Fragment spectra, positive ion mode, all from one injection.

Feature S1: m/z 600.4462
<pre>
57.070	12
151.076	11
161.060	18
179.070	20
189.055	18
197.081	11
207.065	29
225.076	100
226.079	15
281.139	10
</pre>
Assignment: Ion C33H62NO8+, likely [M+NH4]+ of C33H58O8; structure open. Likely class: Carboxylic acids and derivatives. Confidence 0.79. RT = 7.6 min.
Peak formulas, by exact mass: 281.139 = C15H21O5+; 225.076 = C11H13O5+; 207.065 = C11H11O4+; 197.081 = C10H13O4+; 189.055 = C11H9O3+; 179.070 = C10H11O3+; 161.060 = C10H9O2+; 151.076 = C9H11O2+; 57.070 = C4H9+

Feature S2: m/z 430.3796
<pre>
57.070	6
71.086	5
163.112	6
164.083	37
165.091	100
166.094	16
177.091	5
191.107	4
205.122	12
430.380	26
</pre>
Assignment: Small ions: 165.091 C10H13O2+, 163.112 C11H15O+. Formula: undetermined. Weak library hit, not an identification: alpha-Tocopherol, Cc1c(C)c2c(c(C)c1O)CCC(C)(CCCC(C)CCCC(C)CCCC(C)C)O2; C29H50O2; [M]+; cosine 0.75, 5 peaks. RT = 7.5 min

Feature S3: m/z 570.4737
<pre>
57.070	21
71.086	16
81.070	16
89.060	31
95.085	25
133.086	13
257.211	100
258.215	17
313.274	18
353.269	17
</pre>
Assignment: Tentative composition C33H64NO6+. RT = 7.5 min.
Peak formulas, by exact mass: 353.269 = C21H37O4+; 313.274 = C19H37O3+; 257.211 = C15H29O3+; 95.085 = C7H11+; 81.070 = C6H9+; 71.086 = C5H11+; 57.070 = C4H9+

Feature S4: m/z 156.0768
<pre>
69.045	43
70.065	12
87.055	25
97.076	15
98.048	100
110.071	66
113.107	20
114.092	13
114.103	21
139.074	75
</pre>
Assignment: [M+H]+ of C6H9N3O2, probably histidine, NC(Cc1c[nH]cn1)C(=O)O. Confidence 0.75. RT = 7.4 min.
Possible structures for C6H9N3O2 [M+H]+ (probability): 75% histidine, NC(Cc1c[nH]cn1)C(=O)O; 25% other
Peak formulas, by exact mass: 139.074 = C6H9N3O+•; 110.071 = C5H8N3+ histidine immonium; 97.076 = C5H9N2+; 87.055 = C3H7N2O+; 70.065 = C4H8N+; 69.045 = C3H5N2+

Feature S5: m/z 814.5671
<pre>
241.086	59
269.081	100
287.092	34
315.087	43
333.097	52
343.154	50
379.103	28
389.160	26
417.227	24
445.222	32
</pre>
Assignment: Formula: undetermined. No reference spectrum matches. RT = 7.6 min

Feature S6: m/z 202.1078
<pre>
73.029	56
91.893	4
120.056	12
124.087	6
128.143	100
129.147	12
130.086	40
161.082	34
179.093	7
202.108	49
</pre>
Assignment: Composition C9H16NO4+; not identified further. This scan alone may not settle the call. RT = 7.5 min

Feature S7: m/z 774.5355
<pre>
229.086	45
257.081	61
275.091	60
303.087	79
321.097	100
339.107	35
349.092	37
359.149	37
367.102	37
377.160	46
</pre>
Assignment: Formula: undetermined. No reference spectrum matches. RT = 7.5 min

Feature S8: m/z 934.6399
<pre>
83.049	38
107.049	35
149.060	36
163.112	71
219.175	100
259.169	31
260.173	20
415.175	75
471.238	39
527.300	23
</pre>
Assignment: [M+NH4]+ of C56H84O10; best candidate, uncertain: CC(C)(C)c1cc(CCC(=O)OCC(CO)(COC(=O)CCc2cc(C(C)(C)C)c(O)c(C(C)(C)C)c2)COC(=O)CCc2cc(C(C)(C)C)c(O)c(C(C)(C)C)c2)cc(C(C)(C)C)c1O. Likely class: Benzene and substituted derivatives. Confidence 0.68. RT = 7.5 min.
Possible structures for C56H84O10 [M+NH4]+ (probability): 68% CC(C)(C)c1cc(CCC(=O)OCC(CO)(COC(=O)CCc2cc(C(C)(C)C)c(O)c(C(C)(C)C)c2)COC(=O)CCc2cc(C(C)(C)C)c(O)c(C(C)(C)C)c2)cc(C(C)(C)C)c1O; 32% other
Peak formulas, by exact mass: 527.300 = C31H43O7+; 471.238 = C27H35O7+; 415.175 = C23H27O7+; 259.169 = C17H23O2+; 219.175 = C15H23O+; 163.112 = C11H15O+; 149.060 = C9H9O2+; 107.049 = C7H7O+; 83.049 = C5H7O+

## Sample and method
Species: Homo sapiens
Mass spectrometer: Q Exactive
Material: human milk
MassIVE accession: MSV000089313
